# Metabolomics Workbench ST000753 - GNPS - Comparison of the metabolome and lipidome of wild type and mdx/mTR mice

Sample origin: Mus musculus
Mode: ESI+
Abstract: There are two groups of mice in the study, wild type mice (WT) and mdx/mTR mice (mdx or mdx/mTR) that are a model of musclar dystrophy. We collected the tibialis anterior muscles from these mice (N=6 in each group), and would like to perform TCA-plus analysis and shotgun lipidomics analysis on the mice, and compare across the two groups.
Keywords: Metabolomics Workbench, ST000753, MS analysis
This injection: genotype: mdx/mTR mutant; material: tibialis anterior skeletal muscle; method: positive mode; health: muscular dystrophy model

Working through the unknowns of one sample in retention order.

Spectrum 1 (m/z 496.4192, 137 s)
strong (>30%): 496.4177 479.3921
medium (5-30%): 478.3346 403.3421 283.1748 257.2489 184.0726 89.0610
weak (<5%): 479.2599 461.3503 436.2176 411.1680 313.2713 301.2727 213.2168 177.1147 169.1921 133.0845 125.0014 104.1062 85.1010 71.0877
Neutral losses: NH3 to 479.3921. Fragments with one fitting formula: 104.1062 C5H14NO+.

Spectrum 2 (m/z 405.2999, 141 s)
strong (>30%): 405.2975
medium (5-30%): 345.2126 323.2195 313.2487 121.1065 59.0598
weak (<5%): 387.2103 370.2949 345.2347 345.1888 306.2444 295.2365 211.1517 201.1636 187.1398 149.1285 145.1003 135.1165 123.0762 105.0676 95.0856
Tentative composition C25H41O4+.

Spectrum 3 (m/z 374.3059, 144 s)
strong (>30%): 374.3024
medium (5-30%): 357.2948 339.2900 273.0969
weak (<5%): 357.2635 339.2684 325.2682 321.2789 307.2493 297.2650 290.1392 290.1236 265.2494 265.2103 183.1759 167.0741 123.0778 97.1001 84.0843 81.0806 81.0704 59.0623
Tentative composition C24H40NO2+.

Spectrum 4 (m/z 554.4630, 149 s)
strong (>30%): 554.4617 [C29H64NO8+ (precursor)]
medium (5-30%): 537.4361 [C29H61O8+ (loss of NH3)] 403.3401 257.2456
weak (<5%): 552.7231 496.3158 494.1768 479.3880 433.1400 345.3104 345.2879 301.2705 219.1559 213.2239 177.1143 169.1922 131.1069 [C7H15O2+] 113.1343 89.0604 85.1004 71.0876
Tentative composition C29H64NO8+. This spectrum alone may not be enough to confirm it.
Candidates for C29H60O8 [M+NH4]+, with the chance of each: CCCCCCCCCCOCC(C)OCC(C)OCC(C)OCC(C)OCC(C)OCCOCCO (in silico), p=0.16; something else, p=0.84

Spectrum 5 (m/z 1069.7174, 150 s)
strong (>30%): 1069.7047 [C52H108N2NaO14P2+ (precursor)]
medium (5-30%): 546.3528 504.3033
weak (<5%): 787.3848 [C32H66N2NaO14P2+] 655.3379 637.3075 627.4723 616.1869 546.3730 546.3309 487.2577 461.2666 433.3333 432.2263 416.2280 416.2083 415.2020
Tentatively the lipid LPC 18:0 (C26H54NO7P, [2M+Na]+). This ion alone may not settle the call.

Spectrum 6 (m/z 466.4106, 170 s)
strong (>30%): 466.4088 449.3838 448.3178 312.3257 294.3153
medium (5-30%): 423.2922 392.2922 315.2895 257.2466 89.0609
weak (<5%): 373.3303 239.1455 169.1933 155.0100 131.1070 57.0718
Tentatively CCCCCCCCCCCCCCCOCCOCCOCCOCCOCCO or a related isomer (C25H52O6, [M+NH4]+).

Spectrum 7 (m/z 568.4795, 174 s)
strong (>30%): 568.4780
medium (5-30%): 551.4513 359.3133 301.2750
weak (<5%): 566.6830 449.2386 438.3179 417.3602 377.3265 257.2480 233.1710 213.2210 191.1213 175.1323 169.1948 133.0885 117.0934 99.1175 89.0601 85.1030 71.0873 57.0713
Neutral losses: NH3 to 551.4513. Fragments with one fitting formula: 169.1948 C12H25+.

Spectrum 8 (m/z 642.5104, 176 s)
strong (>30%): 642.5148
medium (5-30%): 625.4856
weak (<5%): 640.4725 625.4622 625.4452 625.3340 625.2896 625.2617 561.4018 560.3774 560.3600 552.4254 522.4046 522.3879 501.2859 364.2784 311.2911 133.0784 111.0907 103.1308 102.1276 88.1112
Neutral losses: NH3 to 625.4856. Fragments with one fitting formula: 111.0907 C6H11N2+, 102.1276 C6H16N+, 88.1112 C5H14N+.

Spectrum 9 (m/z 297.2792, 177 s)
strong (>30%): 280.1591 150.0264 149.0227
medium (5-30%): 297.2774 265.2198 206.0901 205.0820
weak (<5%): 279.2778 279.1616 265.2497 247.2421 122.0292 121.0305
Tentative composition C19H37O2+. This spectrum alone may not be enough to confirm it. Much of the strong signal is not assigned to this ion.

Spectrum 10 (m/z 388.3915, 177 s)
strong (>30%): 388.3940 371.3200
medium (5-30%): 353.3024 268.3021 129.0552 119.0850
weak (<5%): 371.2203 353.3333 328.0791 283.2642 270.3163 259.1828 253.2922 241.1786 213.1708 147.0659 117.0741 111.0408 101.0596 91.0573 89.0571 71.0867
Fragments with one fitting formula: 129.0552 C6H9O3+, 119.0850 C9H11+, 101.0596 C5H9O2+.

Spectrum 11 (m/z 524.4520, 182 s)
strong (>30%): 524.4487 [C28H62NO7+ (precursor)] 507.4268 [C28H59O7+ (loss of NH3)]
medium (5-30%): 315.2867 257.2456 184.0718
weak (<5%): 506.3555 373.3282 169.1923 131.1057 [C7H15O2+] 89.0600 71.0881 57.0733
Tentative composition C28H62NO7+. This spectrum alone may not be enough to confirm it.
Candidates for C28H58O7 [M+NH4]+, with the chance of each: CCCCCCCCCCCCCOCC(C)OCC(C)OCC(C)OCCOCCOCCO, p=0.24; something else, p=0.76

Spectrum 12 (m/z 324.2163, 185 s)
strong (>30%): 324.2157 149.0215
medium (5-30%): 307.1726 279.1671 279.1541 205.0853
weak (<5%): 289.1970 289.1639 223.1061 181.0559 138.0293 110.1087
Tentative composition C18H30NO4+. This scan alone may not settle the call.

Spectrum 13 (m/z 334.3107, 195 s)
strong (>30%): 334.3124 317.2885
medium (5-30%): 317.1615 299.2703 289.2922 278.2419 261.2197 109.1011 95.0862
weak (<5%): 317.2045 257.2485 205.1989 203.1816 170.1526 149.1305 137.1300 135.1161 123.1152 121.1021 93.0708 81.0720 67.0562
Fragments with one fitting formula: 109.1011 C8H13+, 95.0862 C7H11+.

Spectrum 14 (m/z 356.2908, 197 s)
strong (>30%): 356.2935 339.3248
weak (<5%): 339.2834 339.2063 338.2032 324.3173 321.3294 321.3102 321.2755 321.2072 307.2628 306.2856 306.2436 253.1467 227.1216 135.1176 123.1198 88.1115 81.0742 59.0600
Tentative composition C22H39NNaO+. This ion alone may not settle the call.

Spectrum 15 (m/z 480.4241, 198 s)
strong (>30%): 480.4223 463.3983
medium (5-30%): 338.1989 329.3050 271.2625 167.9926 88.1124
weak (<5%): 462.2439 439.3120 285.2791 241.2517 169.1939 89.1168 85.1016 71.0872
Ranked ion formulas (unconfirmed): C30H58NOS+ (40% of fragment height). Neutral losses: NH3 to 463.3983. Fragments with one fitting formula: 88.1124 C5H14N+.

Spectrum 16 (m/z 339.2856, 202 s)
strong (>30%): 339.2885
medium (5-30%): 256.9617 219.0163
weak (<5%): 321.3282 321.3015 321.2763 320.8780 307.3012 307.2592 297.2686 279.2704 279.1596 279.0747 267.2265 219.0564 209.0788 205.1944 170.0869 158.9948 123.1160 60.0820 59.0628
Neutral losses: CH4O to 307.2592. Fragments with one fitting formula: 123.1160 C9H15+.

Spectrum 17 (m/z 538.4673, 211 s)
strong (>30%): 538.4642 [C29H64NO7+ (precursor)] 521.4414 [C29H61O7+ (loss of NH3)]
medium (5-30%): 329.3040 271.2614 [C17H35O2+]
weak (<5%): 387.3451 285.2764 241.2524 213.2204 197.2256 175.1328 85.1023 71.0859
Tentative composition C29H64NO7+. This spectrum alone may not be enough to confirm it.
Candidates for C29H60O7 [M+NH4]+, with the chance of each: CCCCCCCCCCCCCCOCC(C)OCC(C)OCC(C)OCCOCCOCCO, p=0.22; something else, p=0.78

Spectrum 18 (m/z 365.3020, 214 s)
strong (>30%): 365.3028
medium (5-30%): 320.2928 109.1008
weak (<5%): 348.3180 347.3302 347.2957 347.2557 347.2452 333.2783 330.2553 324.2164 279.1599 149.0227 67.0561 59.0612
Tentative composition C21H42NaO3+. This ion alone may not settle the call.

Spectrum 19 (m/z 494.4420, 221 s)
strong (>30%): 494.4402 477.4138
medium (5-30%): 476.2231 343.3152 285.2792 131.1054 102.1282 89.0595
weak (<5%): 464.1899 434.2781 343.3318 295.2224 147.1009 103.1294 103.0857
Neutral losses: NH3 to 477.4138. Fragments with one fitting formula: 102.1282 C6H16N+, 89.0595 C4H9O2+.

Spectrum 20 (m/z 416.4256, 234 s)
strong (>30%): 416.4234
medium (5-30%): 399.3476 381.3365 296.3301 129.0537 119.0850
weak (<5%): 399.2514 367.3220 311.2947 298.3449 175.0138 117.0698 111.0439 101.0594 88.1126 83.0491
Tentative composition C29H54N+.

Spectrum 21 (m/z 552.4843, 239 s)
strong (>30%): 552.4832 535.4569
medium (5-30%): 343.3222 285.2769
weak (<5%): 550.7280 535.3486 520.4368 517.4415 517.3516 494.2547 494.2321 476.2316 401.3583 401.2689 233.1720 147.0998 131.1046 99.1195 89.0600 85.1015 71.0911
Neutral losses: NH3 to 535.4569. Fragments with one fitting formula: 89.0600 C4H9O2+.

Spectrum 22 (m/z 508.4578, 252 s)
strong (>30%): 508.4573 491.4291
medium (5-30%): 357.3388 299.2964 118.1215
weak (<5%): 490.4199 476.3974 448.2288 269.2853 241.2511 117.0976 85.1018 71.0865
Neutral losses: NH3 to 491.4291.
